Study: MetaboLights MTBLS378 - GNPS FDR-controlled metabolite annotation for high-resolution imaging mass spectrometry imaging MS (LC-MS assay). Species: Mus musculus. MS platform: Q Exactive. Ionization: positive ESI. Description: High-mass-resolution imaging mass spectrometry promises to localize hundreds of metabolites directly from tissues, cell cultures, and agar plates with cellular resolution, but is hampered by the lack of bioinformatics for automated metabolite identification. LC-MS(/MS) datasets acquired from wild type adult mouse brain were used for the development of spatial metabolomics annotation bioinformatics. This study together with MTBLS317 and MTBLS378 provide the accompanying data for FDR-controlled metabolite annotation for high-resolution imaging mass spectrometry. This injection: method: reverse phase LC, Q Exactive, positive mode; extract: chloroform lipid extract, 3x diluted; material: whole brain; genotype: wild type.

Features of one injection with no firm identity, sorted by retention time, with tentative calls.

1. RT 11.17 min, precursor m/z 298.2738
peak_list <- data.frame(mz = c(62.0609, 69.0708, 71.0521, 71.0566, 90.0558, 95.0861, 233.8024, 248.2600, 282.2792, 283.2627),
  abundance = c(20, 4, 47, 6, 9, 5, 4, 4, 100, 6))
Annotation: Ion formula C18H36NO2+; adduct and structure open.

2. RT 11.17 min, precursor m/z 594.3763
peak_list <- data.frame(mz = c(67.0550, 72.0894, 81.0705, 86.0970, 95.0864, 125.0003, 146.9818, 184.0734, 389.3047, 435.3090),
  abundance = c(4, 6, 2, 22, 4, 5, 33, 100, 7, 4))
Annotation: A weak lead: PC 21:1;O, C29H56NO9P, [M+H]+.
Annotated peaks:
125.0003 C2H6O4P+
86.0970 C5H12N+
67.0550 C5H7+

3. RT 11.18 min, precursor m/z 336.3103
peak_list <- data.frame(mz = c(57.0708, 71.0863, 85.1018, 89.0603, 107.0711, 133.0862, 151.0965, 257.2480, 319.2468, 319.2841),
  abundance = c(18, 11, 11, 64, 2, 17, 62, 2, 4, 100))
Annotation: Ion formula C18H42NO4+; adduct and structure open. Likely class: Organooxygen compounds.
Annotated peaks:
151.0965 C6H15O4+
85.1018 C6H13+
71.0863 C5H11+
57.0708 C4H9+

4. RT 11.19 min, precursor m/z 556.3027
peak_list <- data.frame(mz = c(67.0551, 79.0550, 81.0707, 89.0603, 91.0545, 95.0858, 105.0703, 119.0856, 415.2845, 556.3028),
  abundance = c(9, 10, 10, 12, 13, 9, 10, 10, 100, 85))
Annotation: Ion formula C28H47NO8P+; adduct and structure open.

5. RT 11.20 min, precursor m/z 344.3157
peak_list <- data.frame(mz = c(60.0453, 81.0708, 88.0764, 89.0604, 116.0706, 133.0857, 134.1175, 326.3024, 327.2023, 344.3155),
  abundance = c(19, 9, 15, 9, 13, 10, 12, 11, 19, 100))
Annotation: Probably Cer 20:0;O2, C20H41NO3, as [M+H]+.
Annotated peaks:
344.3155 precursor
134.1175 C6H16NO2+
116.0706 C5H10NO2+
88.0764 C4H10NO+
81.0708 C6H9+
60.0453 C2H6NO+

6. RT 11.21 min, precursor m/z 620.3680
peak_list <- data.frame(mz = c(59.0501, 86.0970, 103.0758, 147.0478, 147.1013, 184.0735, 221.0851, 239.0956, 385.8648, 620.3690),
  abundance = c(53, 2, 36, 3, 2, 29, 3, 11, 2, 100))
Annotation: By mass alone: 103.0758 C5H11O2+, 59.0501 C3H7O+. No formula scored well. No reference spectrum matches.

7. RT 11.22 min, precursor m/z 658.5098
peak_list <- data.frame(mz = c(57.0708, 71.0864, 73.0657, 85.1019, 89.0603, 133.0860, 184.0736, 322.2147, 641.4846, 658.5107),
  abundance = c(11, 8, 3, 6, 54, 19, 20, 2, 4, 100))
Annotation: By mass alone: 89.0603 C4H9O2+, 85.1019 C6H13+, 71.0864 C5H11+. Commonly read as 89.0603 (polyethylene glycol unit), though other structures fit. No formula scored well. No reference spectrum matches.

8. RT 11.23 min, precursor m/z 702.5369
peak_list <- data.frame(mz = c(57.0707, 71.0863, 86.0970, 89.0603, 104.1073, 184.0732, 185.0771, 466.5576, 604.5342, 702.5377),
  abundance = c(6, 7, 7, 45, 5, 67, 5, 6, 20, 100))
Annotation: By mass alone: 104.1073 C5H14NO+, 89.0603 C4H9O2+, 86.0970 C5H12N+, 71.0863 C5H11+, 57.0707 C4H9+. Commonly read as 89.0603 (polyethylene glycol unit), though other structures fit. No formula scored well. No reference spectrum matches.

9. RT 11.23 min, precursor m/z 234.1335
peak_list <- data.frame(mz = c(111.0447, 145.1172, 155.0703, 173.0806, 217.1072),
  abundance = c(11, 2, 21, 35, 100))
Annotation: [M+NH4]+ of C10H16O5; probably Lactone G (AA-DEG), O=C1CCCCC(=O)OCCOCCO1 or a near isomer.
Possible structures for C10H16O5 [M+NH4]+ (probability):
Lactone G (AA-DEG), O=C1CCCCC(=O)OCCOCCO1: 0.42
something else: 0.58
Annotated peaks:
217.1072 C10H17O5+ (loss of NH3)
173.0806 C8H13O4+ (loss of C2H7NO)
155.0703 C8H11O3+ (loss of C2H9NO2)
111.0447 C6H7O2+

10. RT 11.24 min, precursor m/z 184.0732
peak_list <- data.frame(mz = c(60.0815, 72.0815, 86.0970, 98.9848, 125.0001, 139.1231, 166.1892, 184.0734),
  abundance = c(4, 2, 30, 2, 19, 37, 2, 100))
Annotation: Ion formula C5H15NO4P+; adduct and structure open. Likely class: Organonitrogen compounds. May be an in-source fragment.
Annotated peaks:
125.0001 C2H6O4P+ (loss of C3H9N)
98.9848 H4O4P+ (loss of C5H11N)
86.0970 C5H12N+ (loss of H3PO4)
72.0815 C4H10N+
60.0815 C3H10N+

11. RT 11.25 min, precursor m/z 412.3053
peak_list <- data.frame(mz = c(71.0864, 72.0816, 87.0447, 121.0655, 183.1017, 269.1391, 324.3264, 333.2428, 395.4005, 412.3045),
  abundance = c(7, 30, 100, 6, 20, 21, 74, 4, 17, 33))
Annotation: C23H42NO5+; most likely C23H41NO5 as [M+H]+. No structure assigned.
Annotated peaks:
412.3045 precursor
324.3264 C21H42NO+ (loss of C2O4)
269.1391 C14H21O5+
183.1017 C10H15O3+
121.0655 C8H9O+
87.0447 C4H7O2+
72.0816 C4H10N+
71.0864 C5H11+

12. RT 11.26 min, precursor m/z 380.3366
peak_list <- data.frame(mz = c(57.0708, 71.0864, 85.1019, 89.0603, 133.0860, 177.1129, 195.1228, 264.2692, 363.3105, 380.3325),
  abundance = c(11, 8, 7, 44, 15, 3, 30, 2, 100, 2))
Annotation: [M+NH4]+ of C20H42O5; probably 3,6,9,12-Tetraoxatetracosan-1-ol, CCCCCCCCCCCCOCCOCCOCCOCCO or a near isomer. Likely class: Organooxygen compounds.
Possible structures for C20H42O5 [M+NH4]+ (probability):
3,6,9,12-Tetraoxatetracosan-1-ol, CCCCCCCCCCCCOCCOCCOCCOCCO: 0.77
2-[2-[2-[2-(9-methylundecoxy)ethoxy]ethoxy]ethoxy]ethanol, CCC(C)CCCCCCCCOCCOCCOCCOCCO: 0.03
2-[2-[2-[2-(10-methylundecoxy)ethoxy]ethoxy]ethoxy]ethanol, CC(C)CCCCCCCCCOCCOCCOCCOCCO: 0.03
something else: 0.17
Annotated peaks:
363.3105 C20H43O5+ (loss of NH3)
195.1228 C8H19O5+
85.1019 C6H13+
71.0864 C5H11+
57.0708 C4H9+

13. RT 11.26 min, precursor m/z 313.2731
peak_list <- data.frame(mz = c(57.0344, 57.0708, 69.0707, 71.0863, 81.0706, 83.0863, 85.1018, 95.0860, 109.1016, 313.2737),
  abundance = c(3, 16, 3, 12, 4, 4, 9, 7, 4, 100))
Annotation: Probably MG 16:0, C19H38O4, as [M+H-H2O]+.
Annotated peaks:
313.2737 precursor
109.1016 C8H13+
95.0860 C7H11+
85.1018 C6H13+
83.0863 C6H11+
81.0706 C6H9+
71.0863 C5H11+
69.0707 C5H9+
57.0708 C4H9+
57.0344 C3H5O+

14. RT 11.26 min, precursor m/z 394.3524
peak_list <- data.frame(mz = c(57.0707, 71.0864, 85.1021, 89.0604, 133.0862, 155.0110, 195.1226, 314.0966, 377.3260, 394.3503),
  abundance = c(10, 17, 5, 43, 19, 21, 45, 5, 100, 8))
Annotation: C21H48NO5+; most likely C21H44O5 as [M+NH4]+. No structure assigned. Likely class: Organooxygen compounds.
Possible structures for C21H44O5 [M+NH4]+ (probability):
2-[2-[2-(2-tridecoxyethoxy)ethoxy]ethoxy]ethanol, CCCCCCCCCCCCCOCCOCCOCCOCCO: 0.13
2-[2-[2-[2-(11-methyldodecoxy)ethoxy]ethoxy]ethoxy]ethanol, CC(C)CCCCCCCCCCOCCOCCOCCOCCO: 0.03
something else: 0.84
Annotated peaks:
394.3503 precursor
195.1226 C8H19O5+
85.1021 C6H13+
71.0864 C5H11+
57.0707 C4H9+

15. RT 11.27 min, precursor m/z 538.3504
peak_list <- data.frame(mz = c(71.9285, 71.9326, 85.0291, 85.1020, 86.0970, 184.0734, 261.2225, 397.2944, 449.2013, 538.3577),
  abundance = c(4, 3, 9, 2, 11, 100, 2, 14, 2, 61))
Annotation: By mass alone: 86.0970 C5H12N+, 85.0291 C4H5O2+. No formula scored well. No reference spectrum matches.

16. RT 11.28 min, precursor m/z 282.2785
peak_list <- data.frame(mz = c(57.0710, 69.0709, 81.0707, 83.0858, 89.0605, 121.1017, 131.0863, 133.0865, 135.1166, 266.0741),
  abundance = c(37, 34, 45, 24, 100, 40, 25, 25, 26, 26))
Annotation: Ion formula C18H36NO+; adduct and structure open.
Annotated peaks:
135.1166 C10H15+
121.1017 C9H13+
83.0858 C6H11+
81.0707 C6H9+
69.0709 C5H9+
57.0710 C4H9+

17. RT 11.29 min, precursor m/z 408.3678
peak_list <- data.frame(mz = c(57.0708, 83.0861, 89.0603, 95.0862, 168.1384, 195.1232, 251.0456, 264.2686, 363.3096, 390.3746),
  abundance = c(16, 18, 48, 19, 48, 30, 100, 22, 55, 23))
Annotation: By mass alone: 95.0862 C7H11+, 89.0603 C4H9O2+, 83.0861 C6H11+. Commonly read as 89.0603 (polyethylene glycol unit), though other structures fit. No formula scored well. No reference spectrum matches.

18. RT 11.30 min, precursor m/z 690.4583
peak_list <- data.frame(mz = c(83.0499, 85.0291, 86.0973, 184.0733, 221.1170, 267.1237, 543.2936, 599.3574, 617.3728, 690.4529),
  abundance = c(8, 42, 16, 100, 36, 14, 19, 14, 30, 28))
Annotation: By mass alone: 86.0973 C5H12N+, 85.0291 C4H5O2+, 83.0499 C5H7O+. No formula scored well. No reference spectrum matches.

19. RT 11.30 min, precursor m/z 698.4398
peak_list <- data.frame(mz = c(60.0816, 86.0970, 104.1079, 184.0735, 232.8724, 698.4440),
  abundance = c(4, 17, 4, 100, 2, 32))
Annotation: By mass alone: 86.0970 C5H12N+. Tentative formulas, best first: C37H65NO9P+ (86% of fragment height). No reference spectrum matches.

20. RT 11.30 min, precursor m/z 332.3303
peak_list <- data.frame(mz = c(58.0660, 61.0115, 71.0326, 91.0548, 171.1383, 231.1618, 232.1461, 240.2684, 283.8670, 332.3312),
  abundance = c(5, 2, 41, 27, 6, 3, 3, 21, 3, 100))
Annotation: Ion formula C23H42N+; adduct and structure open.

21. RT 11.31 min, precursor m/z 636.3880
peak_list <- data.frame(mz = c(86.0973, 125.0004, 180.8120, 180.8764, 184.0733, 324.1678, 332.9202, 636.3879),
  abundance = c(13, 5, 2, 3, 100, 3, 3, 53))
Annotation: Best ion formula, uncertain: C31H59NO10P+.
Annotated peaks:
636.3879 precursor
125.0004 C2H6O4P+
86.0973 C5H12N+

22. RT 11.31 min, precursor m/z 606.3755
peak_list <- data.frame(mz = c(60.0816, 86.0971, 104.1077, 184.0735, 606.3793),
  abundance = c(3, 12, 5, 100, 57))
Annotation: A weak lead: PC 22:2;O, C30H56NO9P, [M+H]+.
Annotated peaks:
606.3793 precursor
104.1077 C5H14NO+
86.0971 C5H12N+

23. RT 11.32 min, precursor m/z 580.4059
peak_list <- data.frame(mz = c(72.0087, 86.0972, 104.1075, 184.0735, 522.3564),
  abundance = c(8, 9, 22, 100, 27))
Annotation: Best ion formula, uncertain: C28H59N3O7P+.
Annotated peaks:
522.3564 C26H53NO7P+ (loss of C2H6N2)
104.1075 C5H14NO+
86.0972 C5H12N+
72.0087 C2H2NO2+

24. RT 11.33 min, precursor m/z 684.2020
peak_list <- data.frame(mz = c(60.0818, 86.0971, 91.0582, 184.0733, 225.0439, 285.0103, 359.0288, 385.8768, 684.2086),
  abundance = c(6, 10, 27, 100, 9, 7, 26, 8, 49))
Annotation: Likely siloxane background ion. This scan alone may not settle the call.

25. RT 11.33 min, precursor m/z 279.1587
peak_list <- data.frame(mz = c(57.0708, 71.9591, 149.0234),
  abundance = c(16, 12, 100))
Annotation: [M+H]+ of C16H22O4; a weak lead is Dibutyl phthalate, CCCCOC(=O)c1ccccc1C(=O)OCCCC or something close to it. Likely class: Benzene and substituted derivatives.
Possible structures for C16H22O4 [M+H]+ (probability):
Dibutyl phthalate, CCCCOC(=O)c1ccccc1C(=O)OCCCC: 0.54
Diisobutyl phthalate, CC(C)COC(=O)c1ccccc1C(=O)OCC(C)C: 0.11
something else: 0.35
Annotated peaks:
149.0234 C8H5O3+
57.0708 C4H9+

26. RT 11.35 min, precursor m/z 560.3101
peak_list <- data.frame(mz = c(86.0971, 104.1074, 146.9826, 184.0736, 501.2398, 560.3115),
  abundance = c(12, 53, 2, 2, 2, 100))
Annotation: Probably LPC 18:1, C26H52NO7P, as [M+K]+.
Annotated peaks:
560.3115 precursor
104.1074 C5H14NO+
86.0971 C5H12N+

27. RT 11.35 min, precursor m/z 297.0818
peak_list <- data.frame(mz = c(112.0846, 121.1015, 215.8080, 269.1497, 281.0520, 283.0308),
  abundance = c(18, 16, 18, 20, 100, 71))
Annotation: [M+Na]+ of C12H13F3N2O2; best candidate, uncertain: Fluzinamide, CNC(=O)N1CC(Oc2cccc(C(F)(F)F)c2)C1.

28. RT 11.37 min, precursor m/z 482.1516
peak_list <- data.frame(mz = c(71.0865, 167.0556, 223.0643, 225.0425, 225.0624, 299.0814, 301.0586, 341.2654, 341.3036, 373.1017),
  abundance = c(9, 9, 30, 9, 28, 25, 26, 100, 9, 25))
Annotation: By mass alone: 71.0865 C5H11+. No formula scored well. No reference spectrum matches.

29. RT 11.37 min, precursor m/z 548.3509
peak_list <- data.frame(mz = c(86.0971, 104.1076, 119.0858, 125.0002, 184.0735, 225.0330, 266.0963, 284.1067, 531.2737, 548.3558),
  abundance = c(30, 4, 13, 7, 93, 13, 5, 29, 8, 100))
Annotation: By mass alone: 119.0858 C9H11+, 86.0971 C5H12N+. No formula scored well. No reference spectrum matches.

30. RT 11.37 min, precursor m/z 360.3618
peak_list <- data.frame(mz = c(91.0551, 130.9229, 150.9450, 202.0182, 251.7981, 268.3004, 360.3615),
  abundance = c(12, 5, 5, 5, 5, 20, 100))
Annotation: Tentative formulas, best first: C25H46N+ (47% of fragment height). If C25H46N+: fragments: 268.3004 C18H38N+, 91.0551 C7H7+. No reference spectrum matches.

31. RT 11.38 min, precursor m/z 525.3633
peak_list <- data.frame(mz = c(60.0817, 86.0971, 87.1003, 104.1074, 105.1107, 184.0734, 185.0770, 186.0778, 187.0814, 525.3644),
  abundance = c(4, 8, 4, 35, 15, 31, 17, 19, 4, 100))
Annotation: By mass alone: 104.1074 C5H14NO+, 86.0971 C5H12N+, 60.0817 C3H10N+. Commonly read as 104.1074 (choline), though other structures fit. No formula scored well. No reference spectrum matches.

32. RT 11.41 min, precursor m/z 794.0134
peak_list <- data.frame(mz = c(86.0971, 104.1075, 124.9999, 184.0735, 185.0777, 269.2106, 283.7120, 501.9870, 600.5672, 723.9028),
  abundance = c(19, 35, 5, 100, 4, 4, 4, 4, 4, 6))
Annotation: By mass alone: 104.1075 C5H14NO+, 86.0971 C5H12N+. Commonly read as 104.1075 (choline), though other structures fit. No formula scored well. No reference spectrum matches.

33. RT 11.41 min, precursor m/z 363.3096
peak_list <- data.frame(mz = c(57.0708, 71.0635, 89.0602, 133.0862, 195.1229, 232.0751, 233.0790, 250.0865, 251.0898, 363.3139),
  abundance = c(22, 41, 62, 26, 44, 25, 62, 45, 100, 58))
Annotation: Best ion formula, uncertain: C20H43O5+. Some main peaks are unassigned, so the spectrum may be mixed.

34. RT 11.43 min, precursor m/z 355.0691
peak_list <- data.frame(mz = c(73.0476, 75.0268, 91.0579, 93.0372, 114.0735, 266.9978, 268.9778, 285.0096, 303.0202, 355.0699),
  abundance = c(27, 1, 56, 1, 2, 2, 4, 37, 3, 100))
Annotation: Likely siloxane background ion.
